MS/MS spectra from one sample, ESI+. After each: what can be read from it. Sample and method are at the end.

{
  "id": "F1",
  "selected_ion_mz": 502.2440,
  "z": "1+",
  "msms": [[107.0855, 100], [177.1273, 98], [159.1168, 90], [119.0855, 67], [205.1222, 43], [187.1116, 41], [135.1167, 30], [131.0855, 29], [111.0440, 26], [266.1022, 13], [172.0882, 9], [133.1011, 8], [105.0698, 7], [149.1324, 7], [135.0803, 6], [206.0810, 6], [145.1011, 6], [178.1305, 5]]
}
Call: Tentative composition C27H36NO8+. Another ion of the same compound would help confirm this. tR 248 s.
Peak formulas, by exact mass: m/z 105.0698 C8H9+; m/z 107.0855 C8H11+; m/z 111.0440 C6H7O2+; m/z 119.0855 C9H11+; m/z 131.0855 C10H11+; m/z 133.1011 C10H13+; m/z 135.0803 C9H11O+; m/z 135.1167 C10H15+; m/z 145.1011 C11H13+; m/z 149.1324 C11H17+; m/z 159.1168 C12H15+; m/z 177.1273 C12H17O+; m/z 187.1116 C13H15O+; m/z 205.1222 C13H17O2+; m/z 206.0810 C11H12NO3+; m/z 266.1022 C13H16NO5+

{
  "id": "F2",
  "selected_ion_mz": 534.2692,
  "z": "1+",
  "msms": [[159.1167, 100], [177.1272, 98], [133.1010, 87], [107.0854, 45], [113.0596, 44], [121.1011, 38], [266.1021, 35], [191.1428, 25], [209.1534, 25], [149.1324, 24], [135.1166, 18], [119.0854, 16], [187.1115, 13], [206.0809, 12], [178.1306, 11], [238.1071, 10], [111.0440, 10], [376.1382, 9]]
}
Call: C28H40NO9+; most likely C28H39NO9 as [M+H]+. No structure assigned. tR 251 s.
Peak formulas, by exact mass: m/z 107.0854 C8H11+; m/z 111.0440 C6H7O2+; m/z 113.0596 C6H9O2+; m/z 119.0854 C9H11+; m/z 121.1011 C9H13+; m/z 133.1010 C10H13+; m/z 135.1166 C10H15+; m/z 149.1324 C11H17+; m/z 159.1167 C12H15+; m/z 177.1272 C12H17O+; m/z 187.1115 C13H15O+; m/z 191.1428 C13H19O+; m/z 206.0809 C11H12NO3+; m/z 209.1534 C13H21O2+; m/z 238.1071 C12H16NO4+; m/z 266.1021 C13H16NO5+; m/z 376.1382 C19H22NO7+

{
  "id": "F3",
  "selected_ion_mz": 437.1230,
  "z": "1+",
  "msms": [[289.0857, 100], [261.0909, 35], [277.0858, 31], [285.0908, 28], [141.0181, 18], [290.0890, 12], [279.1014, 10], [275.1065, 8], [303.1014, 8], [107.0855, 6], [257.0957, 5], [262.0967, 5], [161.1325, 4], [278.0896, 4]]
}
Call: C24H21O8+; most likely C24H20O8 as [M+H]+. No structure assigned. tR 258 s.
Peak formulas, by exact mass: m/z 107.0855 C8H11+; m/z 141.0181 C6H5O4+; m/z 257.0957 C19H13O+; m/z 261.0909 C18H13O2+; m/z 275.1065 C19H15O2+; m/z 277.0858 C18H13O3+; m/z 279.1014 C18H15O3+; m/z 285.0908 C20H13O2+; m/z 289.0857 C19H13O3+; m/z 303.1014 C20H15O3+
Structure candidates for C24H20O8 [M+H]+, most likely first: Terfestatin C, O=C(O)C1=CC(O)C(O)C(Oc2c(-c3ccccc3)cc(O)c(-c3ccccc3)c2O)O1 8%; O=C(O)C1=CC(O)C(O)C(Oc2cc(-c3ccccc3)c(O)c(O)c2-c2ccccc2)O1 (in silico) 6%; not listed 86%

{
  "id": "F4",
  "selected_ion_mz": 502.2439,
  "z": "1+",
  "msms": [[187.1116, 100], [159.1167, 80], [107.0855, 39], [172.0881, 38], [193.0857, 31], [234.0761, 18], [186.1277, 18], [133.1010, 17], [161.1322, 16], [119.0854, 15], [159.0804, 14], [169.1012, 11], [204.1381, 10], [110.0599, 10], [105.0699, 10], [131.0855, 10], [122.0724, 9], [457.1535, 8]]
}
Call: Tentative composition C27H36NO8+. tR 261 s.
Peak formulas, by exact mass: m/z 105.0699 C8H9+; m/z 107.0855 C8H11+; m/z 110.0599 C6H8NO+; m/z 119.0854 C9H11+; m/z 131.0855 C10H11+; m/z 133.1010 C10H13+; m/z 159.0804 C11H11O+; m/z 159.1167 C12H15+; m/z 161.1322 C12H17+; m/z 169.1012 C13H13+; m/z 172.0881 C12H12O+•; m/z 186.1277 C13H16N+; m/z 187.1116 C13H15O+; m/z 193.0857 C11H13O3+; m/z 204.1381 C13H18NO+; m/z 234.0761 C12H12NO4+
Structure candidates for C27H35NO8 [M+H]+, most likely first: Sedecamycin, CC(=O)OC1C=CC(C)=CCC(O)C=CC(C)=CC(NC(=O)C(C)=O)C2(C)C(=O)OC(C1)C(C)C2=O 38%; CC(=O)OC1C=CC(C)=CC(NC(=O)C(C)=O)C2(C)C(=O)OC(CC(O)C=CC(C)=CC1)C(C)C2=O 5%; not listed 57%

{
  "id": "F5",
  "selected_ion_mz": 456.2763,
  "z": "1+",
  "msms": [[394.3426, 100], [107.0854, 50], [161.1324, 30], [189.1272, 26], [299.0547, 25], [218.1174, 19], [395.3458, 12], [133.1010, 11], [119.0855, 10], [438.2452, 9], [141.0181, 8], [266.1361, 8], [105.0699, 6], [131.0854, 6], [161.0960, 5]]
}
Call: Ion formula C27H38NO5+; adduct and structure open. tR 263 s.
Peak formulas, by exact mass: m/z 105.0699 C8H9+; m/z 107.0854 C8H11+; m/z 119.0855 C9H11+; m/z 131.0854 C10H11+; m/z 133.1010 C10H13+; m/z 141.0181 C6H5O4+; m/z 161.0960 C11H13O+; m/z 161.1324 C12H17+; m/z 189.1272 C13H17O+; m/z 218.1174 C13H16NO2+

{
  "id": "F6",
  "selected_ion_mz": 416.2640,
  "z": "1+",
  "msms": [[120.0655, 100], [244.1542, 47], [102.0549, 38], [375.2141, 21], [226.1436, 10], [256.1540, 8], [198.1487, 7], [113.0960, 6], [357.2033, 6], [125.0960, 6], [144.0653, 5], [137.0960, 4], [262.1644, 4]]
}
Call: Tentative formulas, best first: C21H38NO7+, score 0.57. Under C21H38NO7+: main product ions: 262.1644 C12H24NO5+, 256.1540 C13H22NO4+, 244.1542 C12H22NO4+, 226.1436 C12H20NO3+, 198.1487 C11H20NO2+, 137.0960 C9H13O+, 125.0960 C8H13O+, 113.0960 C7H13O+. tR 264 s.

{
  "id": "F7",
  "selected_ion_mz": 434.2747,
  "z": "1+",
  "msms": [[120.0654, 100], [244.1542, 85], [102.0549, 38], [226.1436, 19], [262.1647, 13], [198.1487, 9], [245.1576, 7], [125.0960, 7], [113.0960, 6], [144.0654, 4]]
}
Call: Tentative formulas, best first: C21H40NO8+, score 0.89. Under C21H40NO8+: fragments: 262.1647 C12H24NO5+, 244.1542 C12H22NO4+, 226.1436 C12H20NO3+, 198.1487 C11H20NO2+, 125.0960 C8H13O+, 113.0960 C7H13O+. tR 267 s.

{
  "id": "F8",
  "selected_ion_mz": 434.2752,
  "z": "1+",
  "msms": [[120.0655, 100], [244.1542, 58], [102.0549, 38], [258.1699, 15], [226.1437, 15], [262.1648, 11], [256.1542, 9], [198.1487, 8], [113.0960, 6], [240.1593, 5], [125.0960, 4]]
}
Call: Tentative formulas, best first: C21H40NO8+, score 0.46. Fragments with one fitting formula: 120.0655 C4H10NO3+, 113.0960 C7H13O+, 102.0549 C4H8NO2+. tR 272 s.

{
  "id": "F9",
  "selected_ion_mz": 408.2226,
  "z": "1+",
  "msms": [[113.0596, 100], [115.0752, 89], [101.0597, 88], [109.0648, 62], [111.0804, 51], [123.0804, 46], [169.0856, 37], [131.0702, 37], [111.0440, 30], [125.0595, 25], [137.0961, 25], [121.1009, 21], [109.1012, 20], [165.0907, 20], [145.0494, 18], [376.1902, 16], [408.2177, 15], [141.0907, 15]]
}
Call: C18H34NO9+; most likely C18H30O9 as [M+NH4]+. No structure assigned. tR 277 s.
Peak formulas, by exact mass: m/z 101.0597 C5H9O2+; m/z 109.0648 C7H9O+; m/z 109.1012 C8H13+; m/z 111.0440 C6H7O2+; m/z 111.0804 C7H11O+; m/z 113.0596 C6H9O2+; m/z 115.0752 C6H11O2+; m/z 121.1009 C9H13+; m/z 123.0804 C8H11O+; m/z 125.0595 C7H9O2+; m/z 131.0702 C6H11O3+; m/z 137.0961 C9H13O+; m/z 141.0907 C8H13O2+; m/z 145.0494 C6H9O4+; m/z 165.0907 C10H13O2+; m/z 169.0856 C9H13O3+; m/z 408.2177 C18H34NO9+ precursor

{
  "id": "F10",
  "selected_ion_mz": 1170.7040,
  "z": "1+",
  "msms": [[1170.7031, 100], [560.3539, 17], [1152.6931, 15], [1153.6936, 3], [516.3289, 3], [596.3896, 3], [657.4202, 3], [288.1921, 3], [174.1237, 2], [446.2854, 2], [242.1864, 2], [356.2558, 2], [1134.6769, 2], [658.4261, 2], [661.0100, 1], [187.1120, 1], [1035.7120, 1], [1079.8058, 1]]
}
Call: Neutral losses: H2O to 1152.6931. Fragments with one fitting formula: 174.1237 C7H16N3O2+. tR 277 s.

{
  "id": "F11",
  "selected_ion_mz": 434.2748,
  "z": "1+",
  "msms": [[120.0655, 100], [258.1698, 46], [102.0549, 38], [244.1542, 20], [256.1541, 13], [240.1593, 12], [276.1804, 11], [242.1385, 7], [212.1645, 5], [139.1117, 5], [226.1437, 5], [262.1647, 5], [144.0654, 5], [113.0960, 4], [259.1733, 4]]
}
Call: Tentative formulas, best first: C21H40NO8+, score 0.83. Under C21H40NO8+: assigned ions: 276.1804 C13H26NO5+, 262.1647 C12H24NO5+, 258.1698 C13H24NO4+, 256.1541 C13H22NO4+, 244.1542 C12H22NO4+, 242.1385 C12H20NO4+, 240.1593 C13H22NO3+, 226.1437 C12H20NO3+, 212.1645 C12H22NO2+, 139.1117 C9H15O+, 113.0960 C7H13O+. tR 278 s.

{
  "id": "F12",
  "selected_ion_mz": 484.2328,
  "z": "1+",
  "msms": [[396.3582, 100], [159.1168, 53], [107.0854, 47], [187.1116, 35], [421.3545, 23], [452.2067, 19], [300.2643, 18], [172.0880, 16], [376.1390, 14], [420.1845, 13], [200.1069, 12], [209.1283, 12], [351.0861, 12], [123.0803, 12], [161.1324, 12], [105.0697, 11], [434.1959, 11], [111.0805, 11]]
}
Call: Tentative composition C27H34NO7+. tR 282 s.
Peak formulas, by exact mass: m/z 105.0697 C8H9+; m/z 107.0854 C8H11+; m/z 111.0805 C7H11O+; m/z 123.0803 C8H11O+; m/z 159.1168 C12H15+; m/z 161.1324 C12H17+; m/z 172.0880 C12H12O+•; m/z 187.1116 C13H15O+; m/z 200.1069 C13H14NO+; m/z 376.1390 C19H22NO7+; m/z 434.1959 C26H28NO5+; m/z 452.2067 C26H30NO6+
Structure candidates, most likely first: Sedecamycin, CC(=O)OC1C=CC(C)=CCC(O)C=CC(C)=CC(NC(=O)C(C)=O)C2(C)C(=O)OC(C1)C(C)C2=O as [M+H-H2O]+ 20%; C=C1CCC2C3(C)COC(c4cccc([N+](=O)[O-])c4)OC3CCC2(C)C1CC=C1C(=O)OCC1O as [M+H]+ 7%; not listed 73%

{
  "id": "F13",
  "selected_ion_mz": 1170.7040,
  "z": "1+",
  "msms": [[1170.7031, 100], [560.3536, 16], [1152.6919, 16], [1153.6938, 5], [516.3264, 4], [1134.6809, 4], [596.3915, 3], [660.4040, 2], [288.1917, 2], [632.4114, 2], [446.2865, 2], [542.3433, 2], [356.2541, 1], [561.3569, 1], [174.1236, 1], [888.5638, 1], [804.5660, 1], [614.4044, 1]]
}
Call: Neutral losses: H2O to 1152.6919, 2 H2O to 1134.6809. Fragments with one fitting formula: 174.1236 C7H16N3O2+. tR 282 s.

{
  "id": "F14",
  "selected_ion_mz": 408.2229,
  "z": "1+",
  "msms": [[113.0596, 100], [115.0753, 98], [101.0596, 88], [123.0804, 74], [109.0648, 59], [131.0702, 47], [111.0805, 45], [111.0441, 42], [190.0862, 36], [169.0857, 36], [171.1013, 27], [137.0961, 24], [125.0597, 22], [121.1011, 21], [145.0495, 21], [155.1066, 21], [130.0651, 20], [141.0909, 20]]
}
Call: Tentative composition C18H34NO9+. tR 282 s.
Peak formulas, by exact mass: m/z 101.0596 C5H9O2+; m/z 109.0648 C7H9O+; m/z 111.0441 C6H7O2+; m/z 111.0805 C7H11O+; m/z 113.0596 C6H9O2+; m/z 115.0753 C6H11O2+; m/z 121.1011 C9H13+; m/z 123.0804 C8H11O+; m/z 125.0597 C7H9O2+; m/z 131.0702 C6H11O3+; m/z 137.0961 C9H13O+; m/z 141.0909 C8H13O2+; m/z 145.0495 C6H9O4+; m/z 155.1066 C9H15O2+; m/z 169.0857 C9H13O3+; m/z 171.1013 C9H15O3+; m/z 190.0862 C11H12NO2+

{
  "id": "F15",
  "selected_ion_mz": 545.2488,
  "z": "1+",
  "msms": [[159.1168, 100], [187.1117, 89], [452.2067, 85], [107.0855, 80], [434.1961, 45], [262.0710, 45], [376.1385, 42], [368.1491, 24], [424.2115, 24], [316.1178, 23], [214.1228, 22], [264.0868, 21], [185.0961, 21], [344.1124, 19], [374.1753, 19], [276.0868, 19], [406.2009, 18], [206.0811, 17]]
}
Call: [M+H]+ of C28H36N2O9; a weak lead is COC1C=CC=C(C)C(=O)NC2=CC(=O)C(=O)C(=C2O)C2OC(C(C)C=C(C)C1OC(N)=O)C(OC)CC2C or something close to it. tR 285 s.
Peak formulas, by exact mass: m/z 107.0855 C8H11+; m/z 159.1168 C12H15+; m/z 185.0961 C13H13O+; m/z 187.1117 C13H15O+; m/z 206.0811 C11H12NO3+; m/z 214.1228 C14H16NO+; m/z 262.0710 C13H12NO5+; m/z 264.0868 C13H14NO5+; m/z 276.0868 C14H14NO5+; m/z 316.1178 C17H18NO5+; m/z 344.1124 C18H18NO6+; m/z 368.1491 C21H22NO5+; m/z 376.1385 C19H22NO7+; m/z 406.2009 C25H28NO4+; m/z 424.2115 C25H30NO5+; m/z 434.1961 C26H28NO5+; m/z 452.2067 C26H30NO6+

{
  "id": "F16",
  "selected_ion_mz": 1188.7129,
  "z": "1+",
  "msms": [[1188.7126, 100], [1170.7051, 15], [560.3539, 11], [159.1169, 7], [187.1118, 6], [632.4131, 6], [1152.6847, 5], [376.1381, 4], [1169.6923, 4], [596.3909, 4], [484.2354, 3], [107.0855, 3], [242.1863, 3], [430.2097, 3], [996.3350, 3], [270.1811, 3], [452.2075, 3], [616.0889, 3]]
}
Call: Neutral losses: H2O to 1170.7051. Fragments with one fitting formula: 159.1169 C12H15+, 107.0855 C8H11+. tR 285 s.

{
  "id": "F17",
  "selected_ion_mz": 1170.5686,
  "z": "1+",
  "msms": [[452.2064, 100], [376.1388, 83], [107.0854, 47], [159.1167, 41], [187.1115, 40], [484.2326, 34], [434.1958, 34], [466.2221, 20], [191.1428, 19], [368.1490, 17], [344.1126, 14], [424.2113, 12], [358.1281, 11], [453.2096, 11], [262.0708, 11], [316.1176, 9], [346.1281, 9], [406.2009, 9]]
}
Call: C58H84N5O20+; most likely C29H40N2O10 as [2M+NH4]+. No structure assigned. Another ion of the same compound would help confirm this. tR 287 s.
Peak formulas, by exact mass: m/z 107.0854 C8H11+; m/z 159.1167 C12H15+; m/z 187.1115 C13H15O+; m/z 191.1428 C13H19O+; m/z 262.0708 C13H12NO5+; m/z 316.1176 C17H18NO5+; m/z 344.1126 C18H18NO6+; m/z 346.1281 C18H20NO6+; m/z 358.1281 C19H20NO6+; m/z 368.1490 C21H22NO5+; m/z 376.1388 C19H22NO7+; m/z 406.2009 C25H28NO4+; m/z 424.2113 C25H30NO5+; m/z 434.1958 C26H28NO5+

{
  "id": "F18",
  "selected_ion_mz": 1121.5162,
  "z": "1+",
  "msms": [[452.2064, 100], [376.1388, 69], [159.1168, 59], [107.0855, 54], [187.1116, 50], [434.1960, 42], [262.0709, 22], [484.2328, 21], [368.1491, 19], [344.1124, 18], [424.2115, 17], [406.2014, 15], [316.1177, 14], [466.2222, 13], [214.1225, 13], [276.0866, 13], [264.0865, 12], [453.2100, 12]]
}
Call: Fragments with one fitting formula: 159.1168 C12H15+, 107.0855 C8H11+. tR 288 s.

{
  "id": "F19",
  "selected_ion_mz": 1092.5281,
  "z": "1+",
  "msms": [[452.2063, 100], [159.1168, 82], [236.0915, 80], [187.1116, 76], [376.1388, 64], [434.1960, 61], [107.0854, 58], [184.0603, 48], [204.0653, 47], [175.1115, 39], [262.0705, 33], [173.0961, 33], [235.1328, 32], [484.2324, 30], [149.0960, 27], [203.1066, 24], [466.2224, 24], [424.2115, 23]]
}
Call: Fragments with one fitting formula: 159.1168 C12H15+, 149.0960 C10H13O+, 107.0854 C8H11+. tR 291 s.

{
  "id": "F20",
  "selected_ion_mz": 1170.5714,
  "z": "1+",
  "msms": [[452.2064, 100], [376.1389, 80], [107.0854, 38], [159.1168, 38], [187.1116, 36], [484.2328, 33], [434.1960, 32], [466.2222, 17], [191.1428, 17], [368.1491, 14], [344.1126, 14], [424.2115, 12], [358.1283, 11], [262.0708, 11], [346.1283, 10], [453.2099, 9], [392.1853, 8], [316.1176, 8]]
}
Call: C58H84N5O20+; most likely C29H40N2O10 as [2M+NH4]+. No structure assigned. Another ion of the same compound would help confirm this. tR 292 s.
Peak formulas, by exact mass: m/z 107.0854 C8H11+; m/z 159.1168 C12H15+; m/z 187.1116 C13H15O+; m/z 191.1428 C13H19O+; m/z 262.0708 C13H12NO5+; m/z 316.1176 C17H18NO5+; m/z 344.1126 C18H18NO6+; m/z 346.1283 C18H20NO6+; m/z 358.1283 C19H20NO6+; m/z 376.1389 C19H22NO7+; m/z 392.1853 C24H26NO4+; m/z 424.2115 C25H30NO5+

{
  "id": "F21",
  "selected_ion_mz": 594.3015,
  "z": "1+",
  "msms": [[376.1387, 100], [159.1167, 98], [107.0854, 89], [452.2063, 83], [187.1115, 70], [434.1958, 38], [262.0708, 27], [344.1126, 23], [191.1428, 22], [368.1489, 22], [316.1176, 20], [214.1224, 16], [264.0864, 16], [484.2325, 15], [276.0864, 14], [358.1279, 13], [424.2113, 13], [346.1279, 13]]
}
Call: C29H44N3O10+; most likely C29H40N2O10 as [M+NH4]+. No structure assigned. tR 292 s.
Peak formulas, by exact mass: m/z 107.0854 C8H11+; m/z 159.1167 C12H15+; m/z 187.1115 C13H15O+; m/z 191.1428 C13H19O+; m/z 214.1224 C14H16NO+; m/z 262.0708 C13H12NO5+; m/z 264.0864 C13H14NO5+; m/z 276.0864 C14H14NO5+; m/z 316.1176 C17H18NO5+; m/z 344.1126 C18H18NO6+; m/z 346.1279 C18H20NO6+; m/z 358.1279 C19H20NO6+; m/z 376.1387 C19H22NO7+; m/z 434.1958 C26H28NO5+; m/z 452.2063 C26H30NO6+; m/z 484.2325 C27H34NO7+

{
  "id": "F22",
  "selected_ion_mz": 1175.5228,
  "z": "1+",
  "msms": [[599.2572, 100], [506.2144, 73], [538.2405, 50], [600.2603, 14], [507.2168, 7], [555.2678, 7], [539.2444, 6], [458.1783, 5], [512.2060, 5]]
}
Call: Tentative composition C58H80N4NaO20+. Another ion of the same compound would help confirm this. Much of the strong signal is not assigned to this ion. tR 294 s.

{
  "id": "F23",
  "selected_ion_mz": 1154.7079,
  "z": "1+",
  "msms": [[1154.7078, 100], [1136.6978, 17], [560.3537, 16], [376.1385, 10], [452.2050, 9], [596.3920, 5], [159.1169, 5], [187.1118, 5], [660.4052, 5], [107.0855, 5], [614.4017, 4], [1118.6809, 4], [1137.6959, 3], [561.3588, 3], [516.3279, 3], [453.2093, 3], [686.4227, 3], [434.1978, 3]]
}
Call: Tentative composition C63H100N3O16+. This scan alone may not settle the call. tR 296 s.
Peak formulas, by exact mass: m/z 107.0855 C8H11+; m/z 159.1169 C12H15+; m/z 187.1118 C13H15O+; m/z 376.1385 C19H22NO7+; m/z 434.1978 C14H32N3O12+; m/z 452.2050 C26H30NO6+; m/z 516.3279 C25H46N3O8+; m/z 660.4052 C32H58N3O11+; m/z 686.4227 C34H60N3O11+; m/z 1136.6978 C63H98N3O15+; m/z 1154.7078 C63H100N3O16+ precursor

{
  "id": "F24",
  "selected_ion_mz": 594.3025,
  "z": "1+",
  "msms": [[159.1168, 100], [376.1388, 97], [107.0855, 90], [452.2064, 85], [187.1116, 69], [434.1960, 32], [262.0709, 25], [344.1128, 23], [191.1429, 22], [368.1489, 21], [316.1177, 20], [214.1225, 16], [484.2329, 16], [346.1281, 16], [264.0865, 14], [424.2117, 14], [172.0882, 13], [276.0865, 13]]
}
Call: C29H44N3O10+; most likely C29H40N2O10 as [M+NH4]+. No structure assigned. tR 298 s.
Peak formulas, by exact mass: m/z 107.0855 C8H11+; m/z 159.1168 C12H15+; m/z 172.0882 C12H12O+•; m/z 187.1116 C13H15O+; m/z 191.1429 C13H19O+; m/z 214.1225 C14H16NO+; m/z 262.0709 C13H12NO5+; m/z 264.0865 C13H14NO5+; m/z 276.0865 C14H14NO5+; m/z 316.1177 C17H18NO5+; m/z 344.1128 C18H18NO6+; m/z 346.1281 C18H20NO6+; m/z 376.1388 C19H22NO7+; m/z 434.1960 C26H28NO5+; m/z 452.2064 C26H30NO6+; m/z 484.2329 C27H34NO7+

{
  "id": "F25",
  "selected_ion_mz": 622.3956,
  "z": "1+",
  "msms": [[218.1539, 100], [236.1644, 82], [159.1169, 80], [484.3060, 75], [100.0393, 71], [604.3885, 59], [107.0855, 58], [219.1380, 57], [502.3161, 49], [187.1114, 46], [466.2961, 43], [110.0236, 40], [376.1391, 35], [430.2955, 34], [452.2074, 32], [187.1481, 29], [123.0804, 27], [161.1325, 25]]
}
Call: Fragments with one fitting formula: 161.1325 C12H17+, 159.1169 C12H15+, 123.0804 C8H11O+, 110.0236 C5H4NO2+, 107.0855 C8H11+, 100.0393 C4H6NO2+. tR 299 s.

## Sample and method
Source: Streptomyces sp.
Acquired on: Q Exactive
Sample: medium: ISP-2 agar; extract: methanol; time: 14 days; method: C18 reversed phase, positive mode DDA, Q Exactive; material: culture extract
Data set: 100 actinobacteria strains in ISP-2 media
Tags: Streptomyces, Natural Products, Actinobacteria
